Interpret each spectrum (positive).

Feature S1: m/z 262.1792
- MZ: 67.054 | y: 27 | id: C5H7+ loss of C11H17NO2
- MZ: 81.070 | y: 50 | id: C6H9+ loss of C10H15NO2
- MZ: 89.059 | y: 32
- MZ: 90.976 | y: 197
- MZ: 91.054 | y: 23 | id: C7H7+ loss of C9H17NO2
- MZ: 93.070 | y: 23 | id: C7H9+ loss of C9H15NO2
- MZ: 95.049 | y: 25 | id: C6H7O+ loss of C10H17NO
- MZ: 95.085 | y: 66 | id: C7H11+ loss of C9H13NO2
- MZ: 105.070 | y: 42 | id: C8H9+ loss of C8H15NO2
- MZ: 107.085 | y: 30 | id: C8H11+ loss of C8H13NO2
- MZ: 109.101 | y: 39 | id: C8H13+ loss of C8H11NO2
- MZ: 119.085 | y: 23 | id: C9H11+ loss of C7H13NO2
- MZ: 121.101 | y: 28 | id: C9H13+ loss of C7H11NO2
- MZ: 124.039 | y: 82 | id: C6H6NO2+ loss of C10H18
- MZ: 133.101 | y: 30 | id: C10H13+ loss of C6H11NO2
- MZ: 138.055 | y: 29 | id: C7H8NO2+ loss of C9H16
- MZ: 147.116 | y: 40 | id: C11H15+ loss of C5H9NO2
- MZ: 161.132 | y: 45 | id: C12H17+ loss of C4H7NO2
- MZ: 166.086 | y: 34 | id: C9H12NO2+ loss of C7H12
- MZ: 177.091 | y: 25 | id: C11H13O2+ loss of C5H11N
- MZ: 178.094 | y: 30
- MZ: 192.101 | y: 25 | id: C11H14NO2+ loss of C5H10
- MZ: 198.007 | y: 25
- MZ: 203.070 | y: 23
- MZ: 203.107 | y: 27 | id: C13H15O2+ loss of C3H9N
- MZ: 206.089 | y: 34
- MZ: 216.017 | y: 110
- MZ: 217.085 | y: 66
- MZ: 218.089 | y: 26
- MZ: 219.064 | y: 23
- MZ: 221.080 | y: 29
- MZ: 239.033 | y: 29
- MZ: 245.080 | y: 57
- MZ: 245.152 | y: 24 | id: C16H21O2+ loss of NH3
- MZ: 245.226 | y: 34
- MZ: 262.179 | y: 999 | id: precursor
What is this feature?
C16H24NO2+; most likely C16H23NO2 as [M+H]+. No structure assigned. This scan alone may not settle the call. Elutes at 337 s.

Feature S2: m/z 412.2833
- MZ: 90.976 | y: 32
- MZ: 95.085 | y: 20
- MZ: 97.064 | y: 77 | id: C6H9O+
- MZ: 100.112 | y: 26
- MZ: 107.084 | y: 20
- MZ: 109.064 | y: 22
- MZ: 109.101 | y: 37
- MZ: 119.085 | y: 43 | id: C9H11+
- MZ: 126.054 | y: 19
- MZ: 131.085 | y: 16
- MZ: 140.034 | y: 26
- MZ: 143.085 | y: 118 | id: C11H11+
- MZ: 145.101 | y: 31
- MZ: 147.116 | y: 22
- MZ: 157.100 | y: 37
- MZ: 161.131 | y: 25
- MZ: 170.117 | y: 199 | id: C9H16NO2+
- MZ: 182.117 | y: 726 | id: C10H16NO2+
- MZ: 183.119 | y: 21
- MZ: 196.096 | y: 112 | id: C10H14NO3+
- MZ: 196.132 | y: 64 | id: C11H18NO2+
- MZ: 197.102 | y: 18
- MZ: 201.163 | y: 22
- MZ: 213.163 | y: 117 | id: C16H21+ loss of C10H17NO3
- MZ: 214.107 | y: 999
- MZ: 215.111 | y: 35
- MZ: 215.179 | y: 18
- MZ: 217.195 | y: 88 | id: C16H25+ loss of C10H13NO3
- MZ: 224.164 | y: 41 | id: C13H22NO2+ loss of C13H16O
- MZ: 225.163 | y: 73 | id: C17H21+ loss of C9H17NO3
- MZ: 243.172 | y: 24
- MZ: 355.212 | y: 24
- MZ: 384.289 | y: 96 | id: C25H38NO2+ loss of CO
- MZ: 394.272 | y: 247 | id: C26H36NO2+ loss of H2O
- MZ: 412.283 | y: 588 | id: precursor
Which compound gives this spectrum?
Ion formula C26H38NO3+; adduct and structure open. Likely class: Prenol lipids. Elutes at 327 s.

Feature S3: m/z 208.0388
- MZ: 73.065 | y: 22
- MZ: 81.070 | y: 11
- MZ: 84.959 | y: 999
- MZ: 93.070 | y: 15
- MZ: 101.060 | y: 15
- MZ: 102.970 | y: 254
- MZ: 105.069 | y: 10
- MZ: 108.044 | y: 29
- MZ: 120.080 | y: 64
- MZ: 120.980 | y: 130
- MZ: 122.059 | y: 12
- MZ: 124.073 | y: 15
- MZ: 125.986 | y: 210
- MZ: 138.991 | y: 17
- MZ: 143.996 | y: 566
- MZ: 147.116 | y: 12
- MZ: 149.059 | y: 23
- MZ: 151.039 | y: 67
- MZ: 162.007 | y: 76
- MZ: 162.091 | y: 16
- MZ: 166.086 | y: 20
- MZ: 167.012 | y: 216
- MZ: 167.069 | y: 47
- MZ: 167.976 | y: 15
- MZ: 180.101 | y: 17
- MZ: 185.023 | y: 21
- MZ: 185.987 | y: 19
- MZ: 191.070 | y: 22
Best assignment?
Likely calcium adduct ion: CaC7H10N3O2+. This scan alone may not settle the call. Elutes at 326 s.

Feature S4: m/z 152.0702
- MZ: 55.018 | y: 31
- MZ: 67.054 | y: 52 | id: C5H7+ loss of C3H3NO2
- MZ: 69.034 | y: 24
- MZ: 79.054 | y: 68 | id: C6H7+ loss of C2H3NO2
- MZ: 81.070 | y: 47 | id: C6H9+ loss of C2HNO2
- MZ: 83.049 | y: 63 | id: C5H7O+ loss of C3H3NO
- MZ: 88.004 | y: 85
- MZ: 88.023 | y: 72
- MZ: 89.002 | y: 25
- MZ: 91.054 | y: 29
- MZ: 93.070 | y: 85 | id: C7H9+ loss of CHNO2
- MZ: 95.049 | y: 37
- MZ: 95.085 | y: 49
- MZ: 97.009 | y: 54
- MZ: 97.028 | y: 68 | id: C5H5O2+ loss of C3H5N
- MZ: 97.064 | y: 31
- MZ: 105.070 | y: 48
- MZ: 107.049 | y: 76 | id: C7H7O+ loss of CH3NO
- MZ: 107.085 | y: 104
- MZ: 109.065 | y: 38
- MZ: 109.101 | y: 30
- MZ: 110.060 | y: 999 | id: C6H8NO+ loss of C2H2O
- MZ: 111.020 | y: 89
- MZ: 111.044 | y: 93 | id: C6H7O2+ loss of C2H3N
- MZ: 111.063 | y: 42
- MZ: 111.080 | y: 119
- MZ: 115.039 | y: 34
- MZ: 123.080 | y: 52
- MZ: 125.023 | y: 27
- MZ: 125.059 | y: 46 | id: C7H9O2+ loss of HCN
- MZ: 125.096 | y: 50
- MZ: 128.019 | y: 23
- MZ: 134.060 | y: 25
- MZ: 135.044 | y: 60 | id: C8H7O2+ loss of NH3
- MZ: 135.080 | y: 106
- MZ: 152.070 | y: 199 | id: precursor
What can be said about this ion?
C8H10NO2+; most likely C8H9NO2 as [M+H]+. No structure assigned. Elutes at 334 s.
Chance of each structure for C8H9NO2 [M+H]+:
  Acetaminophen, CC(=O)Nc1ccc(O)cc1 0.17
  3-Acetamidophenol, CC(=O)Nc1cccc(O)c1 0.08
  something else 0.75

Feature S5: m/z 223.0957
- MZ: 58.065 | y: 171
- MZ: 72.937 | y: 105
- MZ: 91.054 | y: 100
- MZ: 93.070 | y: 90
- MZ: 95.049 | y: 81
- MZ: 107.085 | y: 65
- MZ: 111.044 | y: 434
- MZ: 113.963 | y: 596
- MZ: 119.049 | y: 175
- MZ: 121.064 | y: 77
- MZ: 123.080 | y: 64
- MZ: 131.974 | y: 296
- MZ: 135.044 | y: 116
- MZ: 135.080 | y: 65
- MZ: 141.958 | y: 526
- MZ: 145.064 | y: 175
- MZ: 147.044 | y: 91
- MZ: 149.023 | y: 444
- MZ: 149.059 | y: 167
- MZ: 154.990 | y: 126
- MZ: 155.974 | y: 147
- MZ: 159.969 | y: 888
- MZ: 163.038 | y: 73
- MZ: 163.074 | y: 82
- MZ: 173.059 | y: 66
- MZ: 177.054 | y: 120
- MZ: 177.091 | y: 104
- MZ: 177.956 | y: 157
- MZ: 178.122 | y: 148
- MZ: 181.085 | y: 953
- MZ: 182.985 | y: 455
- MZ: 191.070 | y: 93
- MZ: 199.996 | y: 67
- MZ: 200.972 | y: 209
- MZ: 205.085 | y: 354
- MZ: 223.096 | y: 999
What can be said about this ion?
C12H15O4+; most likely C12H14O4 as [M+H]+. No structure assigned. Elutes at 329 s.

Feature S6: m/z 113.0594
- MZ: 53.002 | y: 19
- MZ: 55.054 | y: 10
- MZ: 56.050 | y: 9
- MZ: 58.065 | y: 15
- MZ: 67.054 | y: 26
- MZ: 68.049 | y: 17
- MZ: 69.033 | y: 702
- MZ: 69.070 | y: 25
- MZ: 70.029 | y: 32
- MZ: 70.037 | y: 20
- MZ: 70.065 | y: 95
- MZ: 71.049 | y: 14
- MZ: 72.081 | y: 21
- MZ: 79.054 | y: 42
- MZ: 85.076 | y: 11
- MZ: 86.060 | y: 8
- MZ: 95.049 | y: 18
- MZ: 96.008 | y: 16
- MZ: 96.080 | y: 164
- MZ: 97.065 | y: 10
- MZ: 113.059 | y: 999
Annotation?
Low-mass fragments fit 79.054 C6H7+, 69.033 C4H5O+. Elutes at 322 s.

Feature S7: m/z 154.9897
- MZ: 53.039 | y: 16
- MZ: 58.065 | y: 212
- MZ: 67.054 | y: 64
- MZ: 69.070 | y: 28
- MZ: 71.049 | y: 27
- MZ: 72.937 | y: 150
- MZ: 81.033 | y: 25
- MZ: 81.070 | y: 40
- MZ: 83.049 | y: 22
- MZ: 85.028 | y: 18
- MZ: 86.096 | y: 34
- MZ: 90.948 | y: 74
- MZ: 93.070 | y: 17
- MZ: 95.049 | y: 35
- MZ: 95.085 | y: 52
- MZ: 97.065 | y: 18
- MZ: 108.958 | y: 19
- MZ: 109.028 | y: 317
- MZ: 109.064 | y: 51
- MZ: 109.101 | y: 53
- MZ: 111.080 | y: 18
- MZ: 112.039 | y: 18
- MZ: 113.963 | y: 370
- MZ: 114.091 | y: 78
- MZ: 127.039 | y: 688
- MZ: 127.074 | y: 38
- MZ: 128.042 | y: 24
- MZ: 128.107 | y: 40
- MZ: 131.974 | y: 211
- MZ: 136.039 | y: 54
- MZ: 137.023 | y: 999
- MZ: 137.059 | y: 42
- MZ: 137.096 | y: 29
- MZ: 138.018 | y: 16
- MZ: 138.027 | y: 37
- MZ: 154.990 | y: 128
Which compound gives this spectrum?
Likely iron adduct ion: FeC4H7N2O+. This scan alone may not settle the call. Elutes at 322 s.

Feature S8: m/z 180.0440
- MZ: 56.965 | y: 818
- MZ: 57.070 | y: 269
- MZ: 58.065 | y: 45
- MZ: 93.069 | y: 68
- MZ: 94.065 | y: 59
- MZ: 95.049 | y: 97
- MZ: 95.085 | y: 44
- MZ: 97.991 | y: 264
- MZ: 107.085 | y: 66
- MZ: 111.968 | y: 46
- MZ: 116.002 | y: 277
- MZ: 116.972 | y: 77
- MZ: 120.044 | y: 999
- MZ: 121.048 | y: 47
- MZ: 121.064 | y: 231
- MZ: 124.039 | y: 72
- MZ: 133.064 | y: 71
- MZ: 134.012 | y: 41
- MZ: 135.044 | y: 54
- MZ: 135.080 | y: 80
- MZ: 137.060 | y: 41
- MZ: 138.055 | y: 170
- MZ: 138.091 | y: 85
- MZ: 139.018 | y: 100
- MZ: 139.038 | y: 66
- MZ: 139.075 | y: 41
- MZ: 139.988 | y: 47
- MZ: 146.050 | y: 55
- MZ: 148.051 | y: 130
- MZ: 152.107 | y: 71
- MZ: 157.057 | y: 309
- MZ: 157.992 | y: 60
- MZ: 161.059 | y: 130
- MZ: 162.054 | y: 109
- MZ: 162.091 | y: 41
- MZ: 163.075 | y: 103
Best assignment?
Low-mass fragments fit 57.070 C4H9+. Elutes at 339 s.

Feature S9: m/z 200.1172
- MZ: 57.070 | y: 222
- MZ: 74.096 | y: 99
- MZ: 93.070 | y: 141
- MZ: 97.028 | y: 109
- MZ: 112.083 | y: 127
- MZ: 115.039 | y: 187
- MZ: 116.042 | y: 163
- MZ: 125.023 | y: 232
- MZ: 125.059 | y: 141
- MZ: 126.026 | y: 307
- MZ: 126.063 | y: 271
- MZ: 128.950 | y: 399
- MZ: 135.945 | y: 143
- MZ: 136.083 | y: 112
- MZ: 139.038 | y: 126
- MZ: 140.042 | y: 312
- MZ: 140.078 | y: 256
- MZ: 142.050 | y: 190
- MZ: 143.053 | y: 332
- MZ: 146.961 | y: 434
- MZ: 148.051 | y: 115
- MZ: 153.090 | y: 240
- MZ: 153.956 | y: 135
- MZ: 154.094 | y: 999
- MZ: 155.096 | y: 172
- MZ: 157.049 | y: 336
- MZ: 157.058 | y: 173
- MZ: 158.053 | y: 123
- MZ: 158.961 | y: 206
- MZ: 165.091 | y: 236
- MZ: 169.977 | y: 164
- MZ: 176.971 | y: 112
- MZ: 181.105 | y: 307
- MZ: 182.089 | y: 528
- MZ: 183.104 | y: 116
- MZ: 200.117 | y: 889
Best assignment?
Low-mass fragments fit 142.050 C6H8NO3+, 93.070 C7H9+, 74.096 C4H12N+, 57.070 C4H9+. Elutes at 333 s.

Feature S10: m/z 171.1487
- MZ: 55.054 | y: 45 | id: C4H7+ loss of C5H12N2O
- MZ: 57.070 | y: 31 | id: C4H9+ loss of C5H10N2O
- MZ: 67.054 | y: 21
- MZ: 69.070 | y: 36 | id: C5H9+ loss of C4H10N2O
- MZ: 72.044 | y: 399 | id: C3H6NO+ loss of C6H13N
- MZ: 72.081 | y: 57 | id: C4H10N+ loss of C5H9NO
- MZ: 81.070 | y: 20
- MZ: 83.085 | y: 118 | id: C6H11+ loss of C3H8N2O
- MZ: 84.044 | y: 44 | id: C4H6NO+ loss of C5H13N
- MZ: 86.096 | y: 29 | id: C5H12N+ loss of C4H7NO
- MZ: 88.952 | y: 50
- MZ: 89.071 | y: 693 | id: C3H9N2O+ loss of C6H10
- MZ: 90.074 | y: 19
- MZ: 93.070 | y: 25
- MZ: 97.007 | y: 39
- MZ: 100.112 | y: 530 | id: C6H14N+ loss of C3H5NO
- MZ: 102.018 | y: 27
- MZ: 107.086 | y: 35 | id: C8H11+ loss of CH8N2O
- MZ: 109.101 | y: 50 | id: C8H13+ loss of CH6N2O
- MZ: 111.044 | y: 53
- MZ: 111.080 | y: 23
- MZ: 113.107 | y: 40 | id: C6H13N2+ loss of C3H6O
- MZ: 120.023 | y: 25
- MZ: 125.059 | y: 37
- MZ: 125.096 | y: 24
- MZ: 125.961 | y: 32
- MZ: 128.143 | y: 21
- MZ: 130.007 | y: 35
- MZ: 130.050 | y: 61
- MZ: 130.966 | y: 58
- MZ: 142.146 | y: 174
- MZ: 148.018 | y: 75
- MZ: 148.977 | y: 145
- MZ: 153.054 | y: 25
- MZ: 153.090 | y: 31
- MZ: 171.149 | y: 999 | id: precursor
What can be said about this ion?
C9H19N2O+; most likely C9H18N2O as [M+H]+. No structure assigned. Elutes at 341 s.

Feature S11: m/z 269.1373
- MZ: 57.070 | y: 245 | id: C4H9+
- MZ: 69.070 | y: 116 | id: C5H9+
- MZ: 81.069 | y: 215 | id: C6H9+ loss of C8H12O5
- MZ: 83.085 | y: 116 | id: C6H11+ loss of C8H10O5
- MZ: 93.070 | y: 131 | id: C7H9+ loss of C7H12O5
- MZ: 95.085 | y: 289 | id: C7H11+ loss of C7H10O5
- MZ: 97.065 | y: 112 | id: C6H9O+ loss of C8H12O4
- MZ: 99.080 | y: 78 | id: C6H11O+ loss of C8H10O4
- MZ: 100.112 | y: 109
- MZ: 107.085 | y: 94 | id: C8H11+ loss of C6H10O5
- MZ: 109.101 | y: 95 | id: C8H13+ loss of C6H8O5
- MZ: 113.059 | y: 127 | id: C6H9O2+ loss of C8H12O3
- MZ: 121.101 | y: 331 | id: C9H13+ loss of C5H8O5
- MZ: 123.080 | y: 104 | id: C8H11O+ loss of C6H10O4
- MZ: 136.061 | y: 472
- MZ: 139.039 | y: 116 | id: C7H7O3+ loss of C7H14O2
- MZ: 139.075 | y: 139 | id: C8H11O2+ loss of C6H10O3
- MZ: 141.054 | y: 83 | id: C7H9O3+ loss of C7H12O2
- MZ: 147.080 | y: 141 | id: C10H11O+ loss of C4H10O4
- MZ: 149.096 | y: 79 | id: C10H13O+ loss of C4H8O4
- MZ: 165.090 | y: 88 | id: C10H13O2+ loss of C4H8O3
- MZ: 177.090 | y: 100 | id: C11H13O2+ loss of C3H8O3
- MZ: 179.106 | y: 121 | id: C11H15O2+ loss of C3H6O3
- MZ: 181.085 | y: 143 | id: C10H13O3+ loss of C4H8O2
- MZ: 205.085 | y: 131 | id: C12H13O3+ loss of C2H8O2
- MZ: 207.101 | y: 401 | id: C12H15O3+ loss of C2H6O2
- MZ: 209.116 | y: 307 | id: C12H17O3+ loss of C2H4O2
- MZ: 221.080 | y: 90 | id: C12H13O4+ loss of C2H8O
- MZ: 224.103 | y: 304 | id: C12H16O4+•
- MZ: 225.031 | y: 110
- MZ: 225.111 | y: 405 | id: C12H17O4+ loss of C2H4O
- MZ: 228.232 | y: 131
- MZ: 233.080 | y: 522
- MZ: 251.126 | y: 133
- MZ: 251.199 | y: 234
- MZ: 269.137 | y: 999 | id: precursor
Which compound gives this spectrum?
C14H21O5+; most likely C14H20O5 as [M+H]+. No structure assigned. Elutes at 342 s.
Chance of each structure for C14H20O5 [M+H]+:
  COc1cc(C(C)=CC(C)(O)C(C)O)oc(=O)c1C 0.10
  Chenopodolan A, COC1=C(C)OC2OC(C)=CC(C(C)(O)C(C)O)=C12 0.05
  something else 0.85

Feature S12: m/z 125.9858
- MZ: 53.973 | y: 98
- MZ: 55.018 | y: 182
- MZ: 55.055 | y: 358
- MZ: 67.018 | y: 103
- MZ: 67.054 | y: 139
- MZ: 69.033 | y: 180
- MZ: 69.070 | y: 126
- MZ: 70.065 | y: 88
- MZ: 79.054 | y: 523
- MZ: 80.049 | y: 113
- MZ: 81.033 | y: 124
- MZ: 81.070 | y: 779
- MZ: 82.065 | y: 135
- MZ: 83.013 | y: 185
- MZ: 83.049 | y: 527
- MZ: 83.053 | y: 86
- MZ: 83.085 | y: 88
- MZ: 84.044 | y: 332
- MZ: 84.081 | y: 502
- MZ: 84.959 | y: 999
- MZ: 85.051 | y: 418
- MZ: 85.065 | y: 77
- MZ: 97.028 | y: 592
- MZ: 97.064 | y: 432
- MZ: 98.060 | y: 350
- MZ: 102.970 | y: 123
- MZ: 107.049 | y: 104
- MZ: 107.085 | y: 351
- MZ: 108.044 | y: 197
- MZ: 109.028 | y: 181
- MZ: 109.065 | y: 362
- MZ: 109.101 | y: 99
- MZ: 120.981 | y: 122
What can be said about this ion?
Unassigned. Elutes at 343 s.

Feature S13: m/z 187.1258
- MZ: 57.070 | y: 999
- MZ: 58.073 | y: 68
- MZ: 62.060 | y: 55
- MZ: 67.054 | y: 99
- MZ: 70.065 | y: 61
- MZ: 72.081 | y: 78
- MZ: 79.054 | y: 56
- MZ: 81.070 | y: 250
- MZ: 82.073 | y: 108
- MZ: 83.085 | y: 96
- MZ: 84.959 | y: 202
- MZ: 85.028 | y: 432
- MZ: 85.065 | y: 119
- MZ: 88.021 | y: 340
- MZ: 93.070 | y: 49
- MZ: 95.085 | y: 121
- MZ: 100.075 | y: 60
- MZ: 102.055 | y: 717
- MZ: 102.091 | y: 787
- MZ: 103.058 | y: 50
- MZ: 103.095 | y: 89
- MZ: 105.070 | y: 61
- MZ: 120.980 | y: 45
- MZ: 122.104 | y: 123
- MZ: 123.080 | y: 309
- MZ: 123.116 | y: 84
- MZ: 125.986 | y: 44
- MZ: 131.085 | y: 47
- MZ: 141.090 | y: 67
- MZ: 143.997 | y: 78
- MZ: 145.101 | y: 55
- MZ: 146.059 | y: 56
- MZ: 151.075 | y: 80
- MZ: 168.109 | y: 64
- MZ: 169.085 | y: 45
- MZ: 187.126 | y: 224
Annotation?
Ion formula probably C9H19N2S+. This spectrum alone may not be enough to confirm it. Some main peaks are unassigned, so the spectrum may be mixed. Elutes at 322 s.

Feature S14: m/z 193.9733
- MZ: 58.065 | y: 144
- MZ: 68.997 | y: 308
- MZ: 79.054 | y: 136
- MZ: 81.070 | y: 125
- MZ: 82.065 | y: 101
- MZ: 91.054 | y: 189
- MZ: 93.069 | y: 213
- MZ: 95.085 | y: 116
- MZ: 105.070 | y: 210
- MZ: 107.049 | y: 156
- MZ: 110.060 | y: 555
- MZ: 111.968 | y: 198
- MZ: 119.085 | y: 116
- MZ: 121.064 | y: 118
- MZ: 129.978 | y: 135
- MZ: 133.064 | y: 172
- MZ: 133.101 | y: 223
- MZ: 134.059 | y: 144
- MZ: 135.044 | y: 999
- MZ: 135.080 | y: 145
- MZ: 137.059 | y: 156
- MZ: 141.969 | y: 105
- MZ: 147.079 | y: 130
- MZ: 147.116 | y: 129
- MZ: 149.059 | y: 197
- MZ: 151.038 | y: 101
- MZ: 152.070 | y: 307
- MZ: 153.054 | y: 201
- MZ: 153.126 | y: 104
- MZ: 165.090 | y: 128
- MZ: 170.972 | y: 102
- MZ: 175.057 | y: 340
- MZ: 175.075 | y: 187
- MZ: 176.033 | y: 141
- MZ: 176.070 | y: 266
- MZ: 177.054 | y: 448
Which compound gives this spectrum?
Not annotated. Elutes at 337 s.

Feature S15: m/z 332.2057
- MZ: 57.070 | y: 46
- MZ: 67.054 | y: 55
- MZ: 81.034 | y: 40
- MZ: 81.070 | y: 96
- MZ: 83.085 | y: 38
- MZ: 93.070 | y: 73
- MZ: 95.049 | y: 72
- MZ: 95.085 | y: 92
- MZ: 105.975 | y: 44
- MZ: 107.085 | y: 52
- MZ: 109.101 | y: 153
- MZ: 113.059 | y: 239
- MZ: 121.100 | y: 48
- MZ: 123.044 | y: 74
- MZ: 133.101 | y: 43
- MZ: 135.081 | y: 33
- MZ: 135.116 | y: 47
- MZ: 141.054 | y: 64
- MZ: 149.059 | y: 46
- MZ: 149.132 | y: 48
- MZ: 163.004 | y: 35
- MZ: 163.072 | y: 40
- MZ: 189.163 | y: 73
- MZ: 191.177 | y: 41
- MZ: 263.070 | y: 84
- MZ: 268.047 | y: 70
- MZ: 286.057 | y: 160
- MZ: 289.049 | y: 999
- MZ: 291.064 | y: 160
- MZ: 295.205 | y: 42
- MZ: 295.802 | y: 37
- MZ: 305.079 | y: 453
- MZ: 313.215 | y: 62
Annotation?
Ion formula probably C16H30NO6+. This spectrum alone may not be enough to confirm it. Some main peaks are unassigned, so the spectrum may be mixed. Elutes at 324 s.

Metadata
MS platform: Q Exactive
Preparation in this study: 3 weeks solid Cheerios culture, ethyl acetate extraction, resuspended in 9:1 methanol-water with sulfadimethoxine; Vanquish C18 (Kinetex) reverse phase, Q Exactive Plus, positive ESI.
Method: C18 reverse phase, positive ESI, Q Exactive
Run type: pooled QC
Title: Chemical and Genetic Fungal Diversity
Keywords: LCMS, ALTERNARIA
